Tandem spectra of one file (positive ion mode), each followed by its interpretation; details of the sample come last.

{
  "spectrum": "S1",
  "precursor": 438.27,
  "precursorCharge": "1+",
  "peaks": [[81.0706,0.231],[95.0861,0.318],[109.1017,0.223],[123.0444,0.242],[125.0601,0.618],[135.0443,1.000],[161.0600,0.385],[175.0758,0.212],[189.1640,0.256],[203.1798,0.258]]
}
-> By mass alone: 125.0601 C7H9O2+, 123.0444 C7H7O2+, 109.1017 C8H13+, 95.0861 C7H11+, 81.0706 C6H9+. No confident formula. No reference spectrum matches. Observed at 432 s.

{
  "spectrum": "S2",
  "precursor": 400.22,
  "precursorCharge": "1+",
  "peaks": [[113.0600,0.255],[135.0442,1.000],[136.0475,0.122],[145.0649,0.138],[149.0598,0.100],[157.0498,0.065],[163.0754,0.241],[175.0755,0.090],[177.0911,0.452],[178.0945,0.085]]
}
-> By mass alone: 157.0498 C7H9O4+, 113.0600 C6H9O2+. No confident formula. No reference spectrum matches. Observed at 423 s.

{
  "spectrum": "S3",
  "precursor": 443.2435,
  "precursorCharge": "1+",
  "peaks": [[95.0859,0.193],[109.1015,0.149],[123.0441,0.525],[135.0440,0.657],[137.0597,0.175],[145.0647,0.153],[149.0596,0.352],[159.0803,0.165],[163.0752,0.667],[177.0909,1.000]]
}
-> By mass alone: 123.0441 C7H7O2+, 109.1015 C8H13+, 95.0859 C7H11+. No confident formula. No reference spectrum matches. Observed at 435 s.

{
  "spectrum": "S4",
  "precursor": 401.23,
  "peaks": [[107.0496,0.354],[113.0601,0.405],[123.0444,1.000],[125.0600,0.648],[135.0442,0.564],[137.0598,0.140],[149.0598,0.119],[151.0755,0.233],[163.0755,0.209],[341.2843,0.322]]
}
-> By mass alone: 125.0600 C7H9O2+, 123.0444 C7H7O2+, 113.0601 C6H9O2+, 107.0496 C7H7O+. No confident formula. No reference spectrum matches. Observed at 442 s.

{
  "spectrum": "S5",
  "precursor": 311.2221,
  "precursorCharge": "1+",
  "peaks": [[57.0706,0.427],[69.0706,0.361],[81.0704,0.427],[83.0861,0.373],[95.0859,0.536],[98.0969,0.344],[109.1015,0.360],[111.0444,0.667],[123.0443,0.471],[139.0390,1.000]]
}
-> By mass alone: 139.0390 C7H7O3+, 123.0443 C7H7O2+, 111.0444 C6H7O2+, 109.1015 C8H13+, 98.0969 C6H12N+, 95.0859 C7H11+, 83.0861 C6H11+, 81.0704 C6H9+, 69.0706 C5H9+. No confident formula. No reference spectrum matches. Observed at 432 s.

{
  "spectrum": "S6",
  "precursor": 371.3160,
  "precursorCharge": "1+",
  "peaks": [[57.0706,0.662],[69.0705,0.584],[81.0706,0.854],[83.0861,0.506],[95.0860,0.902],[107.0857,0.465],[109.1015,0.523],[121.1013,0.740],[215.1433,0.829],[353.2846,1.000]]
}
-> By mass alone: 109.1015 C8H13+, 107.0857 C8H11+, 95.0860 C7H11+, 83.0861 C6H11+, 81.0706 C6H9+, 69.0705 C5H9+. No confident formula. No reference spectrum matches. Observed at 439 s.

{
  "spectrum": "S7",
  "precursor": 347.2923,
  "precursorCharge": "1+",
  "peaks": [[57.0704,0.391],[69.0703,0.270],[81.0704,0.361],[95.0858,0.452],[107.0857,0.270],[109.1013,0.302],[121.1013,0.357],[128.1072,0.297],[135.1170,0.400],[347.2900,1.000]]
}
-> By mass alone: 128.1072 C7H14NO+, 109.1013 C8H13+, 107.0857 C8H11+, 95.0858 C7H11+, 81.0704 C6H9+, 69.0703 C5H9+, 57.0704 C4H9+. No confident formula. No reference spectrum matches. Observed at 457 s.

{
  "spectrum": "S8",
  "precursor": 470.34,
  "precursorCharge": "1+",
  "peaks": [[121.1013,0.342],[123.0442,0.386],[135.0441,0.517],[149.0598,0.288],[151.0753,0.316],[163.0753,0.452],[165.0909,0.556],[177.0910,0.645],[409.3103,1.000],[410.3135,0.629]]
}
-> By mass alone: 123.0442 C7H7O2+. No confident formula. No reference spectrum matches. Observed at 462 s.

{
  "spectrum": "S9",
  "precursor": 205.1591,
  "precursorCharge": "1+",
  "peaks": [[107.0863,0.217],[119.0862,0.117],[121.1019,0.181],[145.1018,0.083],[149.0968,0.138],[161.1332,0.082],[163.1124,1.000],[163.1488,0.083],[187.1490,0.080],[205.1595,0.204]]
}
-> By mass alone: 163.1488 C12H19+, 163.1124 C11H15O+, 161.1332 C12H17+, 149.0968 C10H13O+, 145.1018 C11H13+, 119.0862 C9H11+. No confident formula. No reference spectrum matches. Observed at 444 s.

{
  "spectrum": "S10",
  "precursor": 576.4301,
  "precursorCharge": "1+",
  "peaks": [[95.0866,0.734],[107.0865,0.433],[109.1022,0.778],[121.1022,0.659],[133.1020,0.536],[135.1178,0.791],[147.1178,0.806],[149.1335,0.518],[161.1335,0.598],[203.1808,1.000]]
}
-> No confident formula. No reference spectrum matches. Observed at 450 s.

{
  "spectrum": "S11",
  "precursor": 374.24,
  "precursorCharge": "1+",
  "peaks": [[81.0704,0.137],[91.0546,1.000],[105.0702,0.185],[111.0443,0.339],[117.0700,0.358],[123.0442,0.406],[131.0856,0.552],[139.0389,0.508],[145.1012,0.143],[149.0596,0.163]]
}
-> C23H33O4+; most likely C23H32O4 as [M+H]+. No structure assigned. What was isolated is the M+1 isotope of that ion. Observed at 434 s.

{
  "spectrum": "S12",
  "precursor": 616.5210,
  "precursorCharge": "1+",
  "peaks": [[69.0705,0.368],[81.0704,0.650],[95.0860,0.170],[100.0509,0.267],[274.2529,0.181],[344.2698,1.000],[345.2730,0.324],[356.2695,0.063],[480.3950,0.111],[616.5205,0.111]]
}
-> By mass alone: 100.0509 C3H6N3O+, 95.0860 C7H11+, 81.0704 C6H9+, 69.0705 C5H9+. No confident formula. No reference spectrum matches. Observed at 446 s.

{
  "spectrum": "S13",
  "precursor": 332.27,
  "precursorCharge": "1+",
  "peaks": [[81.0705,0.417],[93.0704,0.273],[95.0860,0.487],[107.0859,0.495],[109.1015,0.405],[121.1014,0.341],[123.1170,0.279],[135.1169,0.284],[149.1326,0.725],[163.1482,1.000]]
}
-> By mass alone: 163.1482 C12H19+, 149.1326 C11H17+, 109.1015 C8H13+, 107.0859 C8H11+, 95.0860 C7H11+, 93.0704 C7H9+, 81.0705 C6H9+. No confident formula. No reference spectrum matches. Observed at 432 s.

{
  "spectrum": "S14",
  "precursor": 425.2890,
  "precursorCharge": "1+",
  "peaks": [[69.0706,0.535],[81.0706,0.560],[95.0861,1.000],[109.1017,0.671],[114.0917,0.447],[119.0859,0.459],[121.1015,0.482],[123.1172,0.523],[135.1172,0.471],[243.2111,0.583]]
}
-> By mass alone: 119.0859 C9H11+, 114.0917 C6H12NO+, 109.1017 C8H13+, 95.0861 C7H11+, 81.0706 C6H9+. No confident formula. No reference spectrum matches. Observed at 429 s.

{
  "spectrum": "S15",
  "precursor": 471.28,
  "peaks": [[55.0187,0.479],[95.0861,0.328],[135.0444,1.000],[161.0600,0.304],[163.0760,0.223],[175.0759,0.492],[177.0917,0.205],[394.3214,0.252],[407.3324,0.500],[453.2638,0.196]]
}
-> By mass alone: 95.0861 C7H11+. No confident formula. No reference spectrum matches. Observed at 421 s.

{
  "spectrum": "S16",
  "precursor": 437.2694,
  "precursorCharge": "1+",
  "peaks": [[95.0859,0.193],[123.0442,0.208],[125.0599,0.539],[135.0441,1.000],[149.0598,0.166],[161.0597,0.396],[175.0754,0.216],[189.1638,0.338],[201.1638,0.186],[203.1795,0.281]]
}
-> By mass alone: 125.0599 C7H9O2+, 123.0442 C7H7O2+, 95.0859 C7H11+. No confident formula. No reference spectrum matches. Observed at 431 s.

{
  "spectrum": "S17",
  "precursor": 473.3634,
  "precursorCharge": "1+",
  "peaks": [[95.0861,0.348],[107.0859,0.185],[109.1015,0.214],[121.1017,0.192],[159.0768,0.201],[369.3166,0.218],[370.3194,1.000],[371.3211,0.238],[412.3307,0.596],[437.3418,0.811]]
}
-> By mass alone: 159.0768 C6H11N2O3+, 109.1015 C8H13+, 107.0859 C8H11+, 95.0861 C7H11+. No confident formula. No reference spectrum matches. Observed at 445 s.

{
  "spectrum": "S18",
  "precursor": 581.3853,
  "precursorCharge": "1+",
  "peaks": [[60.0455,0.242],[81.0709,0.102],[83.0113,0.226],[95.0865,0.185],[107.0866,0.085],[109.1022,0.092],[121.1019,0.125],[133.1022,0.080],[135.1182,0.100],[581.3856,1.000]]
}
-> No confident formula. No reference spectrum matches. Observed at 450 s.

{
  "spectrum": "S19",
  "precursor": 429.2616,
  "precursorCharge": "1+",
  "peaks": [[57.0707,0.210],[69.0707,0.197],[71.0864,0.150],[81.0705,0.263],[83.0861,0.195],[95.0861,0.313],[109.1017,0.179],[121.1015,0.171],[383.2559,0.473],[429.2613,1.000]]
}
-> By mass alone: 109.1017 C8H13+, 95.0861 C7H11+, 83.0861 C6H11+, 81.0705 C6H9+. No confident formula. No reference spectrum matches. Observed at 419 s.

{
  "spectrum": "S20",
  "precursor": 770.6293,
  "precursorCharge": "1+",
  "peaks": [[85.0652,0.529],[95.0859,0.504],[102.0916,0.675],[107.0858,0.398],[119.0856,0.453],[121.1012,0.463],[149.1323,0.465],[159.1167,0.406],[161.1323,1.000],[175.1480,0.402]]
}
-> By mass alone: 161.1323 C12H17+, 159.1167 C12H15+, 149.1323 C11H17+, 119.0856 C9H11+, 107.0858 C8H11+, 102.0916 C5H12NO+, 95.0859 C7H11+, 85.0652 C5H9O+. No confident formula. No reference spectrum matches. Observed at 457 s.

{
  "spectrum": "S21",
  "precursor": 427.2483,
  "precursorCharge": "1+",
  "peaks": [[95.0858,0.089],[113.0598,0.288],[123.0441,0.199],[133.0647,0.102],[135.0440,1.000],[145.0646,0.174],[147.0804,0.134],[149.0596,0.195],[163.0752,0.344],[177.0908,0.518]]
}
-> By mass alone: 123.0441 C7H7O2+, 113.0598 C6H9O2+, 95.0858 C7H11+. No confident formula. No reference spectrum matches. Observed at 456 s.

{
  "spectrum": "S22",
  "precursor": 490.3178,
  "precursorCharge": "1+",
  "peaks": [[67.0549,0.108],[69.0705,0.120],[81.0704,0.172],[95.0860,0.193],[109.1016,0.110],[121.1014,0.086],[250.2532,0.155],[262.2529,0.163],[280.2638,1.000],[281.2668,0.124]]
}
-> By mass alone: 109.1016 C8H13+, 95.0860 C7H11+, 81.0704 C6H9+, 69.0705 C5H9+, 67.0549 C5H7+. No confident formula. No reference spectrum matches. Observed at 429 s.

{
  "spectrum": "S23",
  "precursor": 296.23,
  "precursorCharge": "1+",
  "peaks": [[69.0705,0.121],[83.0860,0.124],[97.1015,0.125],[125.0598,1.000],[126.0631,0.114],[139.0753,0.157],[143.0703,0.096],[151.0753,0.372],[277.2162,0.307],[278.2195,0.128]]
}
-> Best ion formula, uncertain: C18H31O3+. What was isolated is the M+1 isotope of that ion. Observed at 460 s.

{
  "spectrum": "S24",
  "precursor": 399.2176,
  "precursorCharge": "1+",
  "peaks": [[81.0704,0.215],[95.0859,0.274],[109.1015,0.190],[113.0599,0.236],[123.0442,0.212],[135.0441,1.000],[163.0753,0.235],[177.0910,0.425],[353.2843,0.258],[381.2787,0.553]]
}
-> By mass alone: 123.0442 C7H7O2+, 113.0599 C6H9O2+, 109.1015 C8H13+, 95.0859 C7H11+, 81.0704 C6H9+. No confident formula. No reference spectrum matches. Observed at 426 s.

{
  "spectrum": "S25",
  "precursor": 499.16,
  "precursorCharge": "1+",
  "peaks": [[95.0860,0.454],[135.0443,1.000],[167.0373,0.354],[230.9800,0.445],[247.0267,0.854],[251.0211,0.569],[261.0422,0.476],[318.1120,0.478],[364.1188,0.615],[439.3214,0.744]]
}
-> By mass alone: 95.0860 C7H11+. No confident formula. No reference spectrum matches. Observed at 432 s.

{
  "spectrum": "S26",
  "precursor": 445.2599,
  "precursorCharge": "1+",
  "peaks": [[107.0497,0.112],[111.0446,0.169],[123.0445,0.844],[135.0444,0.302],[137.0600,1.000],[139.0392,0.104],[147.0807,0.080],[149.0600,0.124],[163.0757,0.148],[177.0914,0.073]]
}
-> By mass alone: 139.0392 C7H7O3+, 137.0600 C8H9O2+, 123.0445 C7H7O2+, 111.0446 C6H7O2+, 107.0497 C7H7O+. No confident formula. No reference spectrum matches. Observed at 451 s.

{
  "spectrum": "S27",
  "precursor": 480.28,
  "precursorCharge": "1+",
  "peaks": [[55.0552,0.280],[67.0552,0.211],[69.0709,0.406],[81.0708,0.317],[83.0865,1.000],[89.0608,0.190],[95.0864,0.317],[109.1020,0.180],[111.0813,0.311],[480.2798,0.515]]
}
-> No confident formula. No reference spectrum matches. Observed at 454 s.

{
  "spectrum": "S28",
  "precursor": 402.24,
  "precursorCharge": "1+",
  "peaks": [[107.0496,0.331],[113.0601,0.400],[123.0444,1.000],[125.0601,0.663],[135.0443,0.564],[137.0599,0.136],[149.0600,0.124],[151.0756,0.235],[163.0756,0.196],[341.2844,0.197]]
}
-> By mass alone: 125.0601 C7H9O2+, 123.0444 C7H7O2+, 113.0601 C6H9O2+, 107.0496 C7H7O+. No confident formula. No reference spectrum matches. Observed at 443 s.

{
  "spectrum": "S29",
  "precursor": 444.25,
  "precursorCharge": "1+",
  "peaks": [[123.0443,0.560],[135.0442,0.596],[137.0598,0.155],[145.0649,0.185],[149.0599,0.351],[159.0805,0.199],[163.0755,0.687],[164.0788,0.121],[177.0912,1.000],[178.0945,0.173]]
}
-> By mass alone: 123.0443 C7H7O2+. No confident formula. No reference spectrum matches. Observed at 431 s.

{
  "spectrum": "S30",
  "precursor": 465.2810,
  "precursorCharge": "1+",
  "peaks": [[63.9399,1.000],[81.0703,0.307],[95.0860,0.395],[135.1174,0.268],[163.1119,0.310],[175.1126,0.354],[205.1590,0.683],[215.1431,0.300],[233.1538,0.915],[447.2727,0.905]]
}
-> By mass alone: 163.1119 C11H15O+, 95.0860 C7H11+, 81.0703 C6H9+. No confident formula. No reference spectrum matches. Observed at 433 s.

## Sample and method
Source: Euphorbiaceae
MS platform: Q-Exactive Plus
Preparation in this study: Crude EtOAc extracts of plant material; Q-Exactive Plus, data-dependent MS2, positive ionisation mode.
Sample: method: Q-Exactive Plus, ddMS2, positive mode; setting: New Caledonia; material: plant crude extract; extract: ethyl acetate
Title: New Caledonian Euphorbiaceae part1
MassIVE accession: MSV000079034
